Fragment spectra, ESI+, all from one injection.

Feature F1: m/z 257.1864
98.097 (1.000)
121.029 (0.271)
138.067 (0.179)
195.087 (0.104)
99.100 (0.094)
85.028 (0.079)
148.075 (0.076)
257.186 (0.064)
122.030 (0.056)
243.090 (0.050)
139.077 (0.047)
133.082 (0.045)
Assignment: Small ions: 98.097 C6H12N+, 85.028 C4H5O2+. Candidate ion formulas, none certain: C13H25N2O3+, score 0.44. Retention 1.9 min.

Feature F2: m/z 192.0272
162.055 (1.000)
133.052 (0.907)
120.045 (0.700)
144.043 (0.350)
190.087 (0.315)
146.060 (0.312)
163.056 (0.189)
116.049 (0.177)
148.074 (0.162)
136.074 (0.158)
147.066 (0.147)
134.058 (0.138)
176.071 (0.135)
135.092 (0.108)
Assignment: No confident match or formula. Retention 0.6 min.

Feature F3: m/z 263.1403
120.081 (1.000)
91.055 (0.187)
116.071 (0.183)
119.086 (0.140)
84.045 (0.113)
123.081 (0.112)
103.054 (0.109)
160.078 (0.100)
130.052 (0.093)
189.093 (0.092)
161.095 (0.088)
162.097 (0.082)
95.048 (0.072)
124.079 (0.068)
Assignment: C14H19N2O3+; most likely C14H18N2O3 as [M+H]+. No structure assigned. Class: Carboxylic acids and derivatives. Retention 2.4 min.
Peak assignments: 123.081 = C8H11O+; 120.081 = C8H10N+; 119.086 = C9H11+; 116.071 = C5H10NO2+; 103.054 = C8H7+; 91.055 = C7H7+; 84.045 = C4H6NO+

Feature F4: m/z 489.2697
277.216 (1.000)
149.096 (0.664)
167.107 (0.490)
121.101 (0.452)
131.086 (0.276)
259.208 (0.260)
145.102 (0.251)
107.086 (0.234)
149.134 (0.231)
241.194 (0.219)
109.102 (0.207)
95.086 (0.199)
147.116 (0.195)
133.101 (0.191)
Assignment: Small ions: 167.107 C10H15O2+, 131.086 C10H11+, 121.101 C9H13+, 109.102 C8H13+, 107.086 C8H11+, 95.086 C7H11+. Retention 4.1 min.

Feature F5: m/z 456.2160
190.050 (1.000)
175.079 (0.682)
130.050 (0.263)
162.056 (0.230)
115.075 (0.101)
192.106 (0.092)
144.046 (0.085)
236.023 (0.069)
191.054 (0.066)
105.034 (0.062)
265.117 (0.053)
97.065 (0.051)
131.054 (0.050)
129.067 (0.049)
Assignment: Small ions: 130.050 C5H8NO3+, 97.065 C6H9O+. Retention 1.3 min.

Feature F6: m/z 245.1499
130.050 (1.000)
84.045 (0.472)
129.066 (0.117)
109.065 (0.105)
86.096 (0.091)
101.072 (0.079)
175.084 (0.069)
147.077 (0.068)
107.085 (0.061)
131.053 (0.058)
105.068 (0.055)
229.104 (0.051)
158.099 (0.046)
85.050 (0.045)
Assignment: [M+H]+ of C11H20N2O4, probably hexanoylglutamine, CCCCCC(=O)NC(CCC(N)=O)C(=O)O. Retention 2.1 min.
Peak assignments: 147.077 = C5H11N2O3+ (*NC(CCC(N)=O)C(=O)O); 130.050 = C5H8NO3+ (*C(CCC(N)=O)C(=O)O); 129.066 = C5H9N2O2+; 109.065 = C7H9O+; 107.085 = C8H11+; 101.072 = C4H9N2O+; 86.096 = C5H12N+; 84.045 = C4H6NO+
Ranked candidates for C11H20N2O4 [M+H]+: hexanoylglutamine, CCCCCC(=O)NC(CCC(N)=O)C(=O)O (0.75); none of these (0.25)

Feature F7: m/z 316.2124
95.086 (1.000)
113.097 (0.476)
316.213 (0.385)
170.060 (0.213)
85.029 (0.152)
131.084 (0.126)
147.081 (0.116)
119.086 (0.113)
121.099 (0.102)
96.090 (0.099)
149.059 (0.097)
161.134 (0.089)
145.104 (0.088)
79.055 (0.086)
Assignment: Ion formula probably C16H30NO5+. Retention 3.3 min.
Peak assignments: 316.213 = precursor; 161.134 = C12H17+; 149.059 = C9H9O2+; 147.081 = C10H11O+; 119.086 = C9H11+; 95.086 = C7H11+; 85.029 = C4H5O2+; 79.055 = C6H7+
Ranked candidates for C16H26O5 [M+NH4]+: Artemether, COC1OC2OC3(C)CCC4C(C)CCC(C1C)C24OO3 (0.30); COC1OC(OC(C)=O)C23OCCC2C(C)CCC3C1C (0.04); none of these (0.66)

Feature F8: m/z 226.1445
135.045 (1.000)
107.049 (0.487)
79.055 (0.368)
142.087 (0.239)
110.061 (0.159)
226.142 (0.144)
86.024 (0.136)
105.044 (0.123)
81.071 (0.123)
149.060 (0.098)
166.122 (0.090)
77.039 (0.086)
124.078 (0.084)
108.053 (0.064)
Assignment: Composition C12H20NO3+; not identified further. Retention 3.7 min.
Peak assignments: 226.142 = precursor; 166.122 = C10H16NO+ (C2H4O2 lost); 149.060 = C9H9O2+ (C3H11NO lost); 142.087 = C7H12NO2+ (C5H8O lost); 107.049 = C7H7O+; 86.024 = C3H4NO2+; 81.071 = C6H9+; 79.055 = C6H7+; 77.039 = C6H5+

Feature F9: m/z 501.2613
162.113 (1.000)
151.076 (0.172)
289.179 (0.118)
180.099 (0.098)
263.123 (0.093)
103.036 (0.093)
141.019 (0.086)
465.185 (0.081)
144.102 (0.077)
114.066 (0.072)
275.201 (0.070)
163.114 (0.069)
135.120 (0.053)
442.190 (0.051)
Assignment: Small ions: 162.113 C7H16NO3+, 151.076 C9H11O2+, 144.102 C7H14NO2+, 141.019 C6H5O4+, 114.066 C4H8N3O+. Retention 4.5 min.

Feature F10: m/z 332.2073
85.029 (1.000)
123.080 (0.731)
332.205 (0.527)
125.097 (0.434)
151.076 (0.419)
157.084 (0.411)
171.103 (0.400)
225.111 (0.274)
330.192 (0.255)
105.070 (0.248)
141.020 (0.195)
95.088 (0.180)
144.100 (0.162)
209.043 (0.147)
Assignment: Small ions: 125.097 C8H13O+, 105.070 C8H9+, 85.029 C4H5O2+. Retention 2.8 min.

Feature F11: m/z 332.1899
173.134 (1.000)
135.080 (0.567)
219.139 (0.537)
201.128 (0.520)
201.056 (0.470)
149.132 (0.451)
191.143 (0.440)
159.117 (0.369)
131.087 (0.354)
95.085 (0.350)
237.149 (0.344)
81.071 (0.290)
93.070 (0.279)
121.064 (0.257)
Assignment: Ion formula probably C16H30NO4S+. This scan alone may not settle the call. Retention 4.0 min.
Peak assignments: 237.149 = C14H21O3+ (C2H9NOS lost); 219.139 = C14H19O2+; 201.128 = C14H17O+; 173.134 = C13H17+; 159.117 = C12H15+; 149.132 = C11H17+; 131.087 = C10H11+; 93.070 = C7H9+; 81.071 = C6H9+

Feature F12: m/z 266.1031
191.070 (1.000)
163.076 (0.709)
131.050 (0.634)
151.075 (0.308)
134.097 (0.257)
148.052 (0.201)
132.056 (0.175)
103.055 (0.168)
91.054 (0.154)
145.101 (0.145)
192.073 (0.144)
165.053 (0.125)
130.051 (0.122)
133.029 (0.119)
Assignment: C13H16NO5+; most likely C13H15NO5 as [M+H]+. No structure assigned. This scan alone may not settle the call. Retention 3.3 min.
Peak assignments: 191.070 = C11H11O3+ (C2H5NO2 lost); 163.076 = C10H11O2+; 151.075 = C9H11O2+; 148.052 = C9H8O2+•; 145.101 = C11H13+; 134.097 = C9H12N+; 133.029 = C8H5O2+; 131.050 = C9H7O+; 130.051 = C5H8NO3+; 103.055 = C8H7+; 91.054 = C7H7+
Ranked candidates for C13H15NO5 [M+H]+: COc1ccc(C=CC(=O)NCC(=O)O)cc1OC (in silico) (0.12); none of these (0.88)

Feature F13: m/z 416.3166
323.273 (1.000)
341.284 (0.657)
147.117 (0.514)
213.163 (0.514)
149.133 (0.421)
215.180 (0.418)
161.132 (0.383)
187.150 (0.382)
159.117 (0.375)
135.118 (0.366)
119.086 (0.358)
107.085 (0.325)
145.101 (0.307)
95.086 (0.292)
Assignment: [M+H-H2O]+ of C26H43NO4; probably Glycolithocholic acid, CC(CCC(=O)NCC(=O)O)C1CCC2C3CCC4CC(O)CCC4(C)C3CCC12C or a near isomer. Class: Steroids and steroid derivatives. Retention 5.0 min.
Peak assignments: 323.273 = C24H35+ (C2H7NO3 lost); 215.180 = C16H23+; 159.117 = C12H15+; 149.133 = C11H17+; 147.117 = C11H15+; 135.118 = C10H15+; 119.086 = C9H11+; 95.086 = C7H11+
Ranked candidates: Glycolithocholic acid, CC(CCC(=O)NCC(=O)O)C1CCC2C3CCC4CC(O)CCC4(C)C3CCC12C as [M+H-H2O]+ (0.31); CC(CCC(=O)NCC(=O)O)C1CCC2C3CCC4CC=CCC4(C)C3CCC12C as [M+H]+ (in silico) (0.03); none of these (0.66)

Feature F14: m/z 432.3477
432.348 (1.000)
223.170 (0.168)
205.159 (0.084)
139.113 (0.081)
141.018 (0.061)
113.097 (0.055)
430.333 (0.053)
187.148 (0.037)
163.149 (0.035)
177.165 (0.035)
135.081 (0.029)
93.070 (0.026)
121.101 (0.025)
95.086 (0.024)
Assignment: C27H46NO3+; most likely C27H45NO3 as [M+H]+. No structure assigned. Retention 3.9 min.
Peak assignments: 432.348 = precursor; 223.170 = C14H23O2+; 205.159 = C14H21O+; 187.148 = C14H19+; 177.165 = C13H21+; 163.149 = C12H19+; 139.113 = C9H15O+; 135.081 = C9H11O+; 121.101 = C9H13+; 113.097 = C7H13O+; 95.086 = C7H11+; 93.070 = C7H9+

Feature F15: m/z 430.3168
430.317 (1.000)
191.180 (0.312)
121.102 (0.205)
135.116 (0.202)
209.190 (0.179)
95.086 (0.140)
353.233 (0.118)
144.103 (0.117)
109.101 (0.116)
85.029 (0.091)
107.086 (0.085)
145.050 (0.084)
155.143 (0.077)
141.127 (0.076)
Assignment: C23H44NO6+; most likely C23H43NO6 as [M+H]+. No structure assigned. Class: Fatty Acyls. Retention 5.0 min.
Peak assignments: 430.317 = precursor; 353.233 = C20H33O5+ (C3H11NO lost); 209.190 = C14H25O+; 191.180 = C14H23+; 155.143 = C10H19O+; 145.050 = C6H9O4+; 144.103 = C7H14NO2+; 141.127 = C9H17O+; 135.116 = C10H15+; 121.102 = C9H13+; 109.101 = C8H13+; 107.086 = C8H11+; 95.086 = C7H11+; 85.029 = C4H5O2+

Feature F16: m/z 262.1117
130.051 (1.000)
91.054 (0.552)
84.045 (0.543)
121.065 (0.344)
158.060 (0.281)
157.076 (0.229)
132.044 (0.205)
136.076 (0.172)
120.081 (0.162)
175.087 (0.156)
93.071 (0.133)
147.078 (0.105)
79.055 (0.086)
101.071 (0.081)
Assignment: Small ions: 157.076 C10H9N2+, 120.081 C8H10N+, 91.054 C7H7+. Retention 1.8 min.

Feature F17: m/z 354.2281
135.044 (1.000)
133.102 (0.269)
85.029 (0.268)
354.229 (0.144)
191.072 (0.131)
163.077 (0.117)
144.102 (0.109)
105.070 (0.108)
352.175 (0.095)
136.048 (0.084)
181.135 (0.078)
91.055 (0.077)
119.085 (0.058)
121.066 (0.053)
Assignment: Ion formula probably C19H32NO5+. Retention 3.5 min.
Peak assignments: 354.229 = precursor; 191.072 = C11H11O3+; 163.077 = C10H11O2+; 144.102 = C7H14NO2+; 135.044 = C8H7O2+; 133.102 = C10H13+; 119.085 = C9H11+; 105.070 = C8H9+; 91.055 = C7H7+; 85.029 = C4H5O2+
Ranked candidates for C19H31NO5 [M+H]+: CCC=CCC1C(=O)CCC1CC(=O)OC(CC(=O)[O-])C[N+](C)(C)C (in silico) (0.12); none of these (0.88)

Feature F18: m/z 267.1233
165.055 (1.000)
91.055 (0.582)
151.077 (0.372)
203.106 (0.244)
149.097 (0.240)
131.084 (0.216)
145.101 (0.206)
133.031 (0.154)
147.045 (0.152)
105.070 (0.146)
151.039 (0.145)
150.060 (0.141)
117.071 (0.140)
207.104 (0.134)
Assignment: C14H19O5+; most likely C14H18O5 as [M+H]+. No structure assigned. Retention 3.8 min.
Peak assignments: 203.106 = C13H15O2+ (CH2O2 + H2O lost); 165.055 = C9H9O3+; 151.039 = C8H7O3+; 149.097 = C10H13O+; 147.045 = C9H7O2+; 145.101 = C11H13+; 117.071 = C9H9+; 105.070 = C8H9+; 91.055 = C7H7+

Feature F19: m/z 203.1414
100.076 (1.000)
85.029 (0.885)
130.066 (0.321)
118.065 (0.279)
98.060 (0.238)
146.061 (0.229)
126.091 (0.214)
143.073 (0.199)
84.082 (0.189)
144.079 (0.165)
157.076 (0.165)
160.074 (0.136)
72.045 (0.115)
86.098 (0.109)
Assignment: C9H19N2O3+; most likely C9H18N2O3 as [M+H]+. No structure assigned. Retention 0.3 min.
Peak assignments: 126.091 = C7H12NO+ (C2H7NO2 lost); 118.065 = C8H8N+ (CH11NO3 lost); 100.076 = C5H10NO+; 98.060 = C5H8NO+; 85.029 = C4H5O2+; 84.082 = C5H10N+; 72.045 = C3H6NO+

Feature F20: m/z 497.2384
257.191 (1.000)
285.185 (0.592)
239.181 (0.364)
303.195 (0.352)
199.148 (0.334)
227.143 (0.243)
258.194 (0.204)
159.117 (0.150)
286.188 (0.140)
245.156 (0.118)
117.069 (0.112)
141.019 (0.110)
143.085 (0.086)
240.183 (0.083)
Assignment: C25H37O10+; most likely C25H36O10 as [M+H]+. No structure assigned. Retention 3.7 min.
Peak assignments: 303.195 = C19H27O3+; 257.191 = C18H25O+; 239.181 = C18H23+; 227.143 = C16H19O+; 159.117 = C12H15+; 143.085 = C11H11+; 141.019 = C6H5O4+; 117.069 = C9H9+

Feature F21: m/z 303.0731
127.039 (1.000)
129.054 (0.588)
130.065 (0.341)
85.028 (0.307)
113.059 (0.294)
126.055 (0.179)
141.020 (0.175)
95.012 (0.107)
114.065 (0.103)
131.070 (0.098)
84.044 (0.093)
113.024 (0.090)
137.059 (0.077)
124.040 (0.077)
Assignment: Ion formula probably C12H15O9+. Retention 0.5 min.
Peak assignments: 137.059 = C8H9O2+; 129.054 = C6H9O3+; 127.039 = C6H7O3+; 113.059 = C6H9O2+; 113.024 = C5H5O3+; 95.012 = C5H3O2+; 85.028 = C4H5O2+

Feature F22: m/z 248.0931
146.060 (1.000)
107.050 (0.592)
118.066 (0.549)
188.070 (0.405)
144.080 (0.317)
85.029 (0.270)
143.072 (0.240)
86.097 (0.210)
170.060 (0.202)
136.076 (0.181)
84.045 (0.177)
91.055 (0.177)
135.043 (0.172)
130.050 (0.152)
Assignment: Small ions: 136.076 C8H10NO+, 118.066 C8H8N+, 107.050 C7H7O+, 85.029 C4H5O2+, 84.045 C4H6NO+. Retention 0.6 min.

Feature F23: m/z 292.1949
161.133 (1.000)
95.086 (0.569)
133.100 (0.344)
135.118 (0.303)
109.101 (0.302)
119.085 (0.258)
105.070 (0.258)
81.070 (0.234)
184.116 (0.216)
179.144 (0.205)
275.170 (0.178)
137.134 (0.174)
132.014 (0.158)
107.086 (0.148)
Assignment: Small ions: 81.070 C6H9+. Retention 3.7 min.

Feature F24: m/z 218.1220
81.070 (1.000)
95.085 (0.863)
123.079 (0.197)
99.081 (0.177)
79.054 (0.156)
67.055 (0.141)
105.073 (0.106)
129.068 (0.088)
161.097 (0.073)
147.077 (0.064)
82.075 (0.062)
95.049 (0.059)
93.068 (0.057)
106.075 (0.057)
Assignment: Small ions: 99.081 C6H11O+, 95.085 C7H11+, 81.070 C6H9+. Candidate ion formulas, none certain: C10H20NO2S+, score 0.19. Retention 3.1 min.

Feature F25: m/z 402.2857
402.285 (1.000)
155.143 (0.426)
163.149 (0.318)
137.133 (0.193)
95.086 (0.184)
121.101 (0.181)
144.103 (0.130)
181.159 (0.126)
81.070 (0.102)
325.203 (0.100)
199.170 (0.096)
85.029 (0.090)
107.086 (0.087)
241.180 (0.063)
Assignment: C21H40NO6+; most likely C21H39NO6 as [M+H]+. No structure assigned. Retention 4.5 min.
Peak assignments: 402.285 = precursor; 241.180 = C14H25O3+; 199.170 = C12H23O2+; 181.159 = C12H21O+; 163.149 = C12H19+; 155.143 = C10H19O+; 144.103 = C7H14NO2+; 137.133 = C10H17+; 121.101 = C9H13+; 107.086 = C8H11+; 95.086 = C7H11+; 85.029 = C4H5O2+; 81.070 = C6H9+

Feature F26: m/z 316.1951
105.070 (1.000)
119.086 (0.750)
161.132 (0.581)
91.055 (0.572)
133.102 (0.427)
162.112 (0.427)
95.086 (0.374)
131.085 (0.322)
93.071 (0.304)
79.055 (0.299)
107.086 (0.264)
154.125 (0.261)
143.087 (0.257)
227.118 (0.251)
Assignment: Small ions: 107.086 C8H11+, 105.070 C8H9+, 95.086 C7H11+, 93.071 C7H9+, 91.055 C7H7+. Retention 3.9 min.

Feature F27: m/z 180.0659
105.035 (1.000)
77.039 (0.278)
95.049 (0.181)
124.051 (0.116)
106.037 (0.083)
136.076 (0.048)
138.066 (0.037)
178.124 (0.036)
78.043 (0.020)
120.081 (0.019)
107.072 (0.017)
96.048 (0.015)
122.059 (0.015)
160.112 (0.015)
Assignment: Composition C9H10NO3+; not identified further. This scan alone may not settle the call. Retention 0.4 min.
Peak assignments: 136.076 = C8H10NO+ (CO2 lost); 105.035 = C7H5O+ (C2H5NO2 lost); 95.049 = C6H7O+ (C3H3NO2 lost); 77.039 = C6H5+

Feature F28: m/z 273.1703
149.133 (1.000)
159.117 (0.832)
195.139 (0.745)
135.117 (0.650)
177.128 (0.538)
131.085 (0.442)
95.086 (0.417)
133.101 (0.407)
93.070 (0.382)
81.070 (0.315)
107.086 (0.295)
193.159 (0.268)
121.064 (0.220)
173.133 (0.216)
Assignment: C14H25O5+; most likely C14H24O5 as [M+H]+. No structure assigned. Retention 4.4 min.
Peak assignments: 195.139 = C12H19O2+ (C2H6O3 lost); 193.159 = C13H21O+ (CH4O4 lost); 177.128 = C12H17O+ (C2H8O4 lost); 173.133 = C13H17+; 159.117 = C12H15+; 149.133 = C11H17+; 135.117 = C10H15+; 133.101 = C10H13+; 131.085 = C10H11+; 107.086 = C8H11+; 95.086 = C7H11+; 93.070 = C7H9+; 81.070 = C6H9+
Ranked candidates for C14H24O5 [M+H]+: 8-[5-(carboxymethyl)oxolan-2-yl]octanoic acid, O=C(O)CCCCCCCC1CCC(CC(=O)O)O1 (0.34); none of these (0.66)

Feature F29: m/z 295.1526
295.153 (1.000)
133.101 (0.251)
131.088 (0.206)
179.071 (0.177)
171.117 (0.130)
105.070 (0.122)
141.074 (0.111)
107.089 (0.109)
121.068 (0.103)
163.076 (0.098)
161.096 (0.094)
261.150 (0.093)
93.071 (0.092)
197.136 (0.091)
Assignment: Composition C14H24NaO5+; not identified further. Another ion of the same compound would help confirm this. Retention 4.4 min.

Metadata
Species: Homo sapiens
Acquired on: maXis
Study design: Human urine from 10 individuals was aliquoted in biological triplicates and stored under five different conditions. The study compares how storage method affects the urine metabolome.
Sample: treatment: storage in fridge for 24 hours; material: urine
Data set: Urine Storage Study 5.16.22
